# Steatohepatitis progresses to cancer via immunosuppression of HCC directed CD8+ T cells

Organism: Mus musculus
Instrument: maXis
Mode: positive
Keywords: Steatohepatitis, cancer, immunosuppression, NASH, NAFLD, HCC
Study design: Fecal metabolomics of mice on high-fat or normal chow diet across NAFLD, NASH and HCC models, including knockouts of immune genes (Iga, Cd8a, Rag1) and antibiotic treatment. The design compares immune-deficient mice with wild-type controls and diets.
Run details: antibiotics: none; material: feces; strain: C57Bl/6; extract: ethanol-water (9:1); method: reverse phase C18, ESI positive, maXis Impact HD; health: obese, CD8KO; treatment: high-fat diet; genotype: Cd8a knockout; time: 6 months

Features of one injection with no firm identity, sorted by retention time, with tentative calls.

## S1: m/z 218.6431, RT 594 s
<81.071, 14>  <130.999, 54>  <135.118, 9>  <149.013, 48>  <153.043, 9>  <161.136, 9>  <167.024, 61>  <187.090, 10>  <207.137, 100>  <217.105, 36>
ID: No confident formula. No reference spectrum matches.

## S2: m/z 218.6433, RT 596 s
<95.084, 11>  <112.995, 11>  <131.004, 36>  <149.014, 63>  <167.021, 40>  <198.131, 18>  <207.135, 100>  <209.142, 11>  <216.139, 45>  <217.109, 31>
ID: No confident formula. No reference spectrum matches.

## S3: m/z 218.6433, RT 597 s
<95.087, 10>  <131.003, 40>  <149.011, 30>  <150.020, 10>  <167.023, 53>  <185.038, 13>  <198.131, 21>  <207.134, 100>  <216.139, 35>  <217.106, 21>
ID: No confident formula. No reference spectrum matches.

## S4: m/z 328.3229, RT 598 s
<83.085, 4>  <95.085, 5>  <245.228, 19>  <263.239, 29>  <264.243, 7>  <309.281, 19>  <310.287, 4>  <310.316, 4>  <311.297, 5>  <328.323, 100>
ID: Composition C20H42NO2+; not identified further.

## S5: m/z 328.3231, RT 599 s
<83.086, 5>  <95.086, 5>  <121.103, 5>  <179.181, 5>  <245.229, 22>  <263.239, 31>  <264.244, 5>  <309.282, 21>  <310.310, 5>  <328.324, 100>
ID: C20H42NO2+; most likely C20H41NO2 as [M+H]+. No structure assigned.

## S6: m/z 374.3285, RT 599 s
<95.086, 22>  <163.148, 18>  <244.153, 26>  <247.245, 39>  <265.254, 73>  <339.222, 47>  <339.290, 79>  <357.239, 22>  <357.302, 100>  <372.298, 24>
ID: Probably MG 18:1, C21H40O4, as [M+NH4]+.
Annotated peaks: 95.086: C7H11+ | 163.148: C12H19+ | 247.245: C18H31+ (loss of C3H13NO4) | 265.254: C18H33O+ (loss of C3H11NO3) | 339.290: C21H39O3+ (loss of H2O + NH3) | 357.302: C21H41O4+ (loss of NH3)

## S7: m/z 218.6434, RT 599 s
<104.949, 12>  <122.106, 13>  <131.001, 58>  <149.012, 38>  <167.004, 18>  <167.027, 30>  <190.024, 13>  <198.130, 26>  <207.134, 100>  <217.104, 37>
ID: No confident formula. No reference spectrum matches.

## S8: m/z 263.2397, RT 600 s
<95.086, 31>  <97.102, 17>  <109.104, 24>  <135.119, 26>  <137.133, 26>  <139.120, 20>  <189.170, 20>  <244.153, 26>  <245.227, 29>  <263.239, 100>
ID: Best ion formula, uncertain: C18H31O+.

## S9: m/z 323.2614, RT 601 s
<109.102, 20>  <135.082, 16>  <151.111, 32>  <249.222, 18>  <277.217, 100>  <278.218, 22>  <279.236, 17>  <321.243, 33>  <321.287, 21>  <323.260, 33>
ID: Composition C20H35O3+; not identified further. A better scan would help confirm this.
Annotated peaks: 109.102: C8H13+ | 135.082: C9H11O+ (loss of C11H24O2) | 151.111: C10H15O+ (loss of C10H20O2) | 249.222: C17H29O+ (loss of C3H6O2) | 277.217: C18H29O2+ (loss of C2H6O) | 323.260: precursor

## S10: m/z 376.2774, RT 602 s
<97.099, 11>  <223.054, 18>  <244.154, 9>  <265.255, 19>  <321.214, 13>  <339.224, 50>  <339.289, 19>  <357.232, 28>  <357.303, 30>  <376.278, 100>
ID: No confident formula. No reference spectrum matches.

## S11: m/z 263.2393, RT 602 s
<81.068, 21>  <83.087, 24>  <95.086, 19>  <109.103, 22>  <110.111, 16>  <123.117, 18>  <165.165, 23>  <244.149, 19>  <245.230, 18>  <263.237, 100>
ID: Best ion formula, uncertain: C18H31O+.

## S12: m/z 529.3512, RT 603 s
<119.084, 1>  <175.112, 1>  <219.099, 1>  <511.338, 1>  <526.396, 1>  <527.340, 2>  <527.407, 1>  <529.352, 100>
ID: Best ion formula, uncertain: C30H50NaO6+.
Candidates for C30H50O6 [M+Na]+, with the chance of each: Cordianol a, CC(=CC(O)C(O)C(C)(C)O)C1CCC2(C)C1CC(O)C1C34CCC(O)(OC3)C(C)(C)C4CCC12C, p=0.20 | none of these, p=0.80
Annotated peaks: 219.099: C11H16NaO3+ | 511.338: C30H48NaO5+ (loss of H2O) | 529.352: precursor

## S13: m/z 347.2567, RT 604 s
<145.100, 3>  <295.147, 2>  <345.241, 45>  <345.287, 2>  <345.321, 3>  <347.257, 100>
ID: Best ion formula, uncertain: C20H36NaO3+. A better scan would help confirm this.

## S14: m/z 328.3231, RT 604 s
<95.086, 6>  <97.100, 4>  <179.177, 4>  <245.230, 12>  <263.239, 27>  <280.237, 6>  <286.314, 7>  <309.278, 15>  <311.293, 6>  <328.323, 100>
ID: C20H42NO2+; most likely C20H41NO2 as [M+H]+. No structure assigned.

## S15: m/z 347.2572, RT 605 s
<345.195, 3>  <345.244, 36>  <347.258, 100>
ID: Best ion formula, uncertain: C20H36NaO3+. A better scan would help confirm this.
